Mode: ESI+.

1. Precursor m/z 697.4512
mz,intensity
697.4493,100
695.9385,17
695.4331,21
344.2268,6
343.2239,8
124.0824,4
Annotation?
Ion formula probably C36H66NaO11+. This ion alone may not settle the call. Elutes at 430 s.

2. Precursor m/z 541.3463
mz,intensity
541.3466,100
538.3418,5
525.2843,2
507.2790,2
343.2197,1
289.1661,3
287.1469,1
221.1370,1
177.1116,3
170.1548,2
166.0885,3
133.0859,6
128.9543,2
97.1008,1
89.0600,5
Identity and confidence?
Low-mass fragments fit 133.0859 C6H13O3+, 97.1008 C7H13+, 89.0600 C4H9O2+. Possible markers: 133.0859 (polyethylene glycol unit), 89.0600 (polyethylene glycol unit). Elutes at 436 s.

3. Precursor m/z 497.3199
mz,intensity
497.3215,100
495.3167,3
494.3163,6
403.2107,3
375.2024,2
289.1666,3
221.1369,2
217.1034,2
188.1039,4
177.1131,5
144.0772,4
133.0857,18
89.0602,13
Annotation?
Low-mass fragments fit 144.0772 C5H10N3O2+, 133.0857 C6H13O3+, 89.0602 C4H9O2+. Possible markers: 133.0857 (polyethylene glycol unit), 89.0602 (polyethylene glycol unit). Elutes at 438 s.

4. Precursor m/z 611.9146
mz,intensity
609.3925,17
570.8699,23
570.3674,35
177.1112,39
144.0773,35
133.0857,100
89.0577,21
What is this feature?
Low-mass fragments fit 144.0773 C5H10N3O2+, 133.0857 C6H13O3+. Possible markers: 133.0857 (polyethylene glycol unit). Elutes at 453 s.

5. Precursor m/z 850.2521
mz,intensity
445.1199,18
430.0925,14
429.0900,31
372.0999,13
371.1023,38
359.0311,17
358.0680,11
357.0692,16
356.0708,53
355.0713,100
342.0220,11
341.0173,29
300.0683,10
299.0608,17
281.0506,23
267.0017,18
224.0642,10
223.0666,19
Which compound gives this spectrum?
Unknown. Elutes at 610 s.

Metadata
Sample origin: Homo sapiens
Instrument: maXis
Study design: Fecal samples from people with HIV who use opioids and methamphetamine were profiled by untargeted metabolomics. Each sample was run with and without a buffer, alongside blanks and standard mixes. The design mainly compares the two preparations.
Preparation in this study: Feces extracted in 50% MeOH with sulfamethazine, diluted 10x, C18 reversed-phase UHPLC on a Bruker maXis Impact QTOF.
Method: C18 RP-UHPLC, Bruker maXis Impact
Extract: 50% methanol
Treatment: with buffer
Clinical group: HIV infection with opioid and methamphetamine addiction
Material: feces
Project: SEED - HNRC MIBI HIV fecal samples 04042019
